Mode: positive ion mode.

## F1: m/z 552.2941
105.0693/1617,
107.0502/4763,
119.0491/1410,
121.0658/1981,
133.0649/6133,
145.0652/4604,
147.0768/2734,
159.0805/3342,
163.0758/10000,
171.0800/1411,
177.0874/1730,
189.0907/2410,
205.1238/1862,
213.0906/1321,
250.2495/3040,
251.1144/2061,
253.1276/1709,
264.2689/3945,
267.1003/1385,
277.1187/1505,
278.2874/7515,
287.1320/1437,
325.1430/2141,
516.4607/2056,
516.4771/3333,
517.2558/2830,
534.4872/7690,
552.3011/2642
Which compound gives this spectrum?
Best ion formula, uncertain: C32H42NO7+. This scan alone may not settle the call. RT = 10.6 min.
Fragment ions: 552.3011 C32H42NO7+ (precursor); 517.2558 C32H37O6+ loss of H2O + NH3; 325.1430 C20H21O4+; 267.1003 C17H15O3+; 264.2689 C18H34N+; 253.1276 C10H21O7+; 251.1144 C10H19O7+; 213.0906 C14H13O2+; 205.1238 C13H17O2+; 189.0907 C12H13O2+; 171.0800 C12H11O+; 163.0758 C10H11O2+; 159.0805 C11H11O+; 145.0652 C10H9O+; 133.0649 C9H9O+; 121.0658 C8H9O+; 119.0491 C8H7O+; 107.0502 C7H7O+; 105.0693 C8H9+

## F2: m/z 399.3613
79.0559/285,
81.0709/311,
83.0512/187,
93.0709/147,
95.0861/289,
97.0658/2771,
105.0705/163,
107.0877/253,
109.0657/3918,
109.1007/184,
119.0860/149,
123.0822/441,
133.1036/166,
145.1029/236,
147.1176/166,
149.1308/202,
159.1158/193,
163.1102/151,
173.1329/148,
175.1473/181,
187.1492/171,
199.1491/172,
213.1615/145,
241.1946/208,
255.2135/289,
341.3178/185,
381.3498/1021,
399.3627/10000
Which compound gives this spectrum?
[M+H]+ of C28H46O; best candidate, uncertain: campest-4-en-3-one, CC(C)C(C)CCC(C)C1CCC2C3CCC4=CC(=O)CCC4(C)C3CCC12C. Likely class: Steroids and steroid derivatives. RT = 10.6 min.
Candidates for C28H46O [M+H]+, with the chance of each: campest-4-en-3-one, CC(C)C(C)CCC(C)C1CCC2C3CCC4=CC(=O)CCC4(C)C3CCC12C (69%); CCC(C)CCCC(C)C1CCC2C3CCC4=CC(=O)CCC4(C)C3CCC12C (3%); none of these (28%)
Fragment ions: 399.3627 C28H47O+ (precursor); 381.3498 C28H45+ loss of H2O; 341.3178 C25H41+ loss of C3H6O; 241.1946 C18H25+; 199.1491 C15H19+; 187.1492 C14H19+; 175.1473 C13H19+; 159.1158 C12H15+; 147.1176 C11H15+; 109.1007 C8H13+; 109.0657 C7H9O+; 105.0705 C8H9+; 97.0658 C6H9O+; 95.0861 C7H11+; 81.0709 C6H9+

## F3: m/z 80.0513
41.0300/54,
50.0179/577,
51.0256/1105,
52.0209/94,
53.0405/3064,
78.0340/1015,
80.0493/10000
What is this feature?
Ion formula C5H6N+; adduct and structure open. RT = 10.6 min

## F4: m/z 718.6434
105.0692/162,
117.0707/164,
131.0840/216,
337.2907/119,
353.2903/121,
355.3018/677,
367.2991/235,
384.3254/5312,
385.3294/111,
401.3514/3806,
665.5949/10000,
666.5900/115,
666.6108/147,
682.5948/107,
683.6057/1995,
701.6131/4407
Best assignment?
Likely formula C44H80N2O4 ([M+NH4]+, ion C44H84N3O4+). RT = 10.6 min.
Candidates for C44H80N2O4 [M+NH4]+, with the chance of each: CCCCCCC(O)CCCCCCCCCCC(=O)NCc1cccc(CNC(=O)CCCCCCCCCCC(O)CCCCCC)c1 (30%); CCCCCCC(O)CCCCCCCCCCC(=O)NCc1ccc(CNC(=O)CCCCCCCCCCC(O)CCCCCC)cc1 (8%); none of these (62%)
Fragment ions: 701.6131 C44H81N2O4+ loss of NH3; 683.6057 C44H79N2O3+ loss of H2O + NH3; 665.5949 C44H77N2O2+ loss of 2 H2O + NH3; 401.3514 C26H45N2O+; 355.3018 C25H39O+

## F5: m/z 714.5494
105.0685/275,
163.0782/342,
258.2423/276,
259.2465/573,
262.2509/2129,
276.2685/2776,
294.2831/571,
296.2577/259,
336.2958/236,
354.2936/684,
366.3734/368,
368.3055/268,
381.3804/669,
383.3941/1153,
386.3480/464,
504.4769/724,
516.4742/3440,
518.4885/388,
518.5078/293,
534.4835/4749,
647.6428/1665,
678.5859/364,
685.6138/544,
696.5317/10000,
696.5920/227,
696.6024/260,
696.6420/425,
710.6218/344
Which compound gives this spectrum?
Ion formula C40H76NO9+; adduct and structure open. Likely class: Sphingolipids. This scan alone may not settle the call. RT = 10.5 min.
Fragment ions: 534.4835 C34H64NO3+; 504.4769 C33H62NO2+; 276.2685 C19H34N+; 262.2509 C18H32N+

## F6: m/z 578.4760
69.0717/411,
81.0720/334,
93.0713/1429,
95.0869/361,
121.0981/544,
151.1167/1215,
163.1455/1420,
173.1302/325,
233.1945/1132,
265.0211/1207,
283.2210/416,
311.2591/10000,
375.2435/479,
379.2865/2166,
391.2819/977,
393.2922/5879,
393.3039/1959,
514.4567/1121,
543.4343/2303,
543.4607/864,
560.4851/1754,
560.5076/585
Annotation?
Best ion formula, uncertain: C35H64NO5+. RT = 10.3 min.
Fragment ions: 393.3039 C24H41O4+; 391.2819 C24H39O4+; 379.2865 C23H39O4+; 311.2591 C19H35O3+; 93.0713 C7H9+

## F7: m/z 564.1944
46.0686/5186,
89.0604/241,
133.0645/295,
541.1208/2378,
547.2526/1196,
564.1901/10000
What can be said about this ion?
Likely siloxane background ion. This scan alone may not settle the call. RT = 10.5 min

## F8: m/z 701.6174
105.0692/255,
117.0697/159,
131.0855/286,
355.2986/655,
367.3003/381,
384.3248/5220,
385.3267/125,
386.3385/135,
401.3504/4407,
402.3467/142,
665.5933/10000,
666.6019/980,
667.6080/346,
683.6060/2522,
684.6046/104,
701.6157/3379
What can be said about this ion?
Tentatively CCCCCCC(O)CCCCCCCCCCC(=O)NCc1cccc(CNC(=O)CCCCCCCCCCC(O)CCCCCC)c1 or a related isomer (C44H80N2O4, [M+H]+). Likely class: Fatty Acyls. RT = 10.6 min.
Candidates for C44H80N2O4 [M+H]+, with the chance of each: CCCCCCC(O)CCCCCCCCCCC(=O)NCc1cccc(CNC(=O)CCCCCCCCCCC(O)CCCCCC)c1 (55%); CCCCCCC(O)CCCCCCCCCCC(=O)NCc1ccc(CNC(=O)CCCCCCCCCCC(O)CCCCCC)cc1 (5%); none of these (40%)
Fragment ions: 701.6157 C44H81N2O4+ (precursor); 683.6060 C44H79N2O3+ loss of H2O; 665.5933 C44H77N2O2+ loss of 2 H2O; 384.3248 C26H42NO+

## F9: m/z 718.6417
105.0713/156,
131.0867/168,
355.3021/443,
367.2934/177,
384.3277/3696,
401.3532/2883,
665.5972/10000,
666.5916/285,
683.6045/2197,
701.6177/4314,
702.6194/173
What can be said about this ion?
Likely formula C44H80N2O4 ([M+NH4]+, ion C44H84N3O4+). RT = 10.6 min.
Candidates for C44H80N2O4 [M+NH4]+, with the chance of each: CCCCCCC(O)CCCCCCCCCCC(=O)NCc1cccc(CNC(=O)CCCCCCCCCCC(O)CCCCCC)c1 (30%); CCCCCCC(O)CCCCCCCCCCC(=O)NCc1ccc(CNC(=O)CCCCCCCCCCC(O)CCCCCC)cc1 (8%); none of these (62%)
Fragment ions: 701.6177 C44H81N2O4+ loss of NH3; 683.6045 C44H79N2O3+ loss of H2O + NH3; 665.5972 C44H77N2O2+ loss of 2 H2O + NH3; 401.3532 C26H45N2O+; 384.3277 C26H42NO+; 355.3021 C25H39O+

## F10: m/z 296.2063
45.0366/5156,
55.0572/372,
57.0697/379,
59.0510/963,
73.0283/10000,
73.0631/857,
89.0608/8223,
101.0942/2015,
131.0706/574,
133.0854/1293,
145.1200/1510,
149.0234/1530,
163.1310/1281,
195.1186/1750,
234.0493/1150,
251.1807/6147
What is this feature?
Small ions: 89.0608 C4H9O2+, 73.0283 C3H5O2+. Possible markers: 89.0608 (polyethylene glycol unit). Formula: undetermined. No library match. RT = 10.6 min

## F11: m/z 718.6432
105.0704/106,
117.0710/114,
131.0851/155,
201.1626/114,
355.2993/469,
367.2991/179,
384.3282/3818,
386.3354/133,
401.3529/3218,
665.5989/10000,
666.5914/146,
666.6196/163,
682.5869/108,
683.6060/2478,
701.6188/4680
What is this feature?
Likely formula C44H80N2O4 ([M+NH4]+, ion C44H84N3O4+). RT = 10.6 min.
Candidates for C44H80N2O4 [M+NH4]+, with the chance of each: CCCCCCC(O)CCCCCCCCCCC(=O)NCc1cccc(CNC(=O)CCCCCCCCCCC(O)CCCCCC)c1 (30%); CCCCCCC(O)CCCCCCCCCCC(=O)NCc1ccc(CNC(=O)CCCCCCCCCCC(O)CCCCCC)cc1 (8%); none of these (62%)
Fragment ions: 701.6188 C44H81N2O4+ loss of NH3; 683.6060 C44H79N2O3+ loss of H2O + NH3; 665.5989 C44H77N2O2+ loss of 2 H2O + NH3; 401.3529 C26H45N2O+; 384.3282 C26H42NO+; 355.2993 C25H39O+

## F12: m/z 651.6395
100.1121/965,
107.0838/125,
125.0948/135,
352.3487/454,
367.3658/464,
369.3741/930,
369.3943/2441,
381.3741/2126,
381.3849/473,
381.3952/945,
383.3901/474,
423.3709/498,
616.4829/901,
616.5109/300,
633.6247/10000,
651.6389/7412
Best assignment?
Likely formula C41H82N2O3 ([M+H]+, ion C41H83N2O3+). Likely class: Fatty Acyls. RT = 10.3 min.
Fragment ions: 651.6389 C41H83N2O3+ (precursor); 633.6247 C41H81N2O2+ loss of H2O; 383.3901 C25H51O2+; 381.3849 C24H49N2O+; 381.3741 C25H49O2+; 369.3741 C24H49O2+; 367.3658 C23H47N2O+; 100.1121 C6H14N+

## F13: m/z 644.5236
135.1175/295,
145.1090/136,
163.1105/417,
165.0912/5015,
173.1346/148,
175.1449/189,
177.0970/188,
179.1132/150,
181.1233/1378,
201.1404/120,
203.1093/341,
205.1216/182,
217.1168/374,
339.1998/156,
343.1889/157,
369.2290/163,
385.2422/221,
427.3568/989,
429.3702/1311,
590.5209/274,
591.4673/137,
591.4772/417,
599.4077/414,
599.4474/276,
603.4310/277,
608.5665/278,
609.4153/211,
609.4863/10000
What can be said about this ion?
Likely formula C40H66O5 ([M+NH4]+, ion C40H70NO5+). Likely class: Prenol lipids. RT = 10.2 min.
Fragment ions: 609.4863 C40H65O4+ loss of H2O + NH3; 591.4772 C40H63O3+ loss of 2 H2O + NH3; 429.3702 C29H49O2+; 427.3568 C29H47O2+; 181.1233 C11H17O2+; 165.0912 C10H13O2+; 163.1105 C11H15O+

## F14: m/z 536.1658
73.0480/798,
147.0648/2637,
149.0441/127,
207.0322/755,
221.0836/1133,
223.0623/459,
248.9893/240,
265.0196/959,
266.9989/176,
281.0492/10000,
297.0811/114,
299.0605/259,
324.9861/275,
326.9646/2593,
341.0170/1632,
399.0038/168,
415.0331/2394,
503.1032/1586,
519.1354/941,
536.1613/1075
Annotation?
Likely siloxane background ion. RT = 10.5 min

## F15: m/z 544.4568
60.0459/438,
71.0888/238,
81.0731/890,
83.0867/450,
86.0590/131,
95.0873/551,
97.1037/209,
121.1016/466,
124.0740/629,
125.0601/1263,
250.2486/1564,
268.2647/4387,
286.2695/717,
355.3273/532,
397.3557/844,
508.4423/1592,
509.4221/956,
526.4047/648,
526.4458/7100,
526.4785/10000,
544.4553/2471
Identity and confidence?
Best ion formula, uncertain: C31H62NO6+. Another ion of the same compound would help confirm this. RT = 10.3 min

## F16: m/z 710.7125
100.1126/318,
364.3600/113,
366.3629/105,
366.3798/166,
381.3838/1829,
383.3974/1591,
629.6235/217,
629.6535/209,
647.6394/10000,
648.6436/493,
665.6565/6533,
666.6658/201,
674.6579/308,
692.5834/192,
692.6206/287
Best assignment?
Precursor loses C2H7N to 665.6565. Candidate ion formulas, none certain: C49H92NO+ 0.27. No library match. RT = 10.5 min

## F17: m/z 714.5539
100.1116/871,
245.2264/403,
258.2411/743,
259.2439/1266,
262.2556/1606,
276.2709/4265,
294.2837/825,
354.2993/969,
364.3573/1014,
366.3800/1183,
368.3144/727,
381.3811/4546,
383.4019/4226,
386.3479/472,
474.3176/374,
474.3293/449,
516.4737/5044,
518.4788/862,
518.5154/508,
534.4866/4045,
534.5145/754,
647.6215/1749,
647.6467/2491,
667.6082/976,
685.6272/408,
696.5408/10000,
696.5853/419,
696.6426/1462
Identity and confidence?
Likely formula C40H75NO9 ([M+H]+, ion C40H76NO9+). Likely class: Sphingolipids. This scan alone may not settle the call. RT = 10.5 min.
Fragment ions: 696.5408 C40H74NO8+ loss of H2O; 534.4866 C34H64NO3+; 368.3144 C22H42NO3+; 364.3573 C24H46NO+; 354.2993 C21H40NO3+; 276.2709 C19H34N+; 262.2556 C18H32N+; 259.2439 C19H31+; 258.2411 C15H32NO2+; 245.2264 C18H29+; 100.1116 C6H14N+

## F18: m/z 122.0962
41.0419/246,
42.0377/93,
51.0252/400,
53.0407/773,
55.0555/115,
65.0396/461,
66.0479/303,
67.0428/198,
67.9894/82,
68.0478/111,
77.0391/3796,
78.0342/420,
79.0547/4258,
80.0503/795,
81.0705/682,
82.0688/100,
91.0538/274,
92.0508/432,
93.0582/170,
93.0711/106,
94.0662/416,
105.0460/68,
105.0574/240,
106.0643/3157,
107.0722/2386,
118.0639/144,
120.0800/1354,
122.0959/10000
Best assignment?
Likely formula C8H11N ([M+H]+, ion C8H12N+). RT = 10.6 min.
Candidates for C8H11N [M+H]+, with the chance of each: 2,4,6-Trimethylpyridine, Cc1cc(C)nc(C)c1 (10%); 3,5-Xylidine, Cc1cc(C)cc(N)c1 (4%); 2,3-Xylidine, Cc1cccc(N)c1C (3%); 2,4-Dimethylaniline, Cc1ccc(N)c(C)c1 (3%); none of these (80%)
Fragment ions: 122.0959 C8H12N+ (precursor); 106.0643 C7H8N+ loss of CH4; 94.0662 C6H8N+ loss of C2H4; 92.0508 C6H6N+ loss of C2H6; 91.0538 C7H7+ loss of CH5N; 81.0705 C6H9+ loss of C2H3N; 80.0503 C5H6N+ loss of C3H6; 79.0547 C6H7+ loss of C2H5N; 78.0342 C5H4N+ loss of C3H8; 77.0391 C6H5+ loss of C2H7N; 65.0396 C5H5+ loss of C3H7N

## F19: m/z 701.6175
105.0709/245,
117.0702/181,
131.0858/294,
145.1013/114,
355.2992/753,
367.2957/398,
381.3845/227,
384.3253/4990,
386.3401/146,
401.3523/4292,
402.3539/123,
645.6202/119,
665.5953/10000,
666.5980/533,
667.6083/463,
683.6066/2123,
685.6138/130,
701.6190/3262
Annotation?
Tentatively CCCCCCC(O)CCCCCCCCCCC(=O)NCc1cccc(CNC(=O)CCCCCCCCCCC(O)CCCCCC)c1 or a related isomer (C44H80N2O4, [M+H]+). RT = 10.6 min.
Candidates for C44H80N2O4 [M+H]+, with the chance of each: CCCCCCC(O)CCCCCCCCCCC(=O)NCc1cccc(CNC(=O)CCCCCCCCCCC(O)CCCCCC)c1 (55%); CCCCCCC(O)CCCCCCCCCCC(=O)NCc1ccc(CNC(=O)CCCCCCCCCCC(O)CCCCCC)cc1 (5%); none of these (40%)
Fragment ions: 701.6190 C44H81N2O4+ (precursor); 683.6066 C44H79N2O3+ loss of H2O; 665.5953 C44H77N2O2+ loss of 2 H2O; 401.3523 C26H45N2O+; 384.3253 C26H42NO+; 355.2992 C25H39O+

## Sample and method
Source given for the study: unidentified soil organisms
Acquired on: TripleTOF 5600
Study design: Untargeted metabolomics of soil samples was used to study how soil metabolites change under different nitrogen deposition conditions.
Material: soil
Method: positive mode, TripleTOF 5600
Dataset: Nitrogen deposition soil samples
Tags: untargeted soil metabolomics
MassIVE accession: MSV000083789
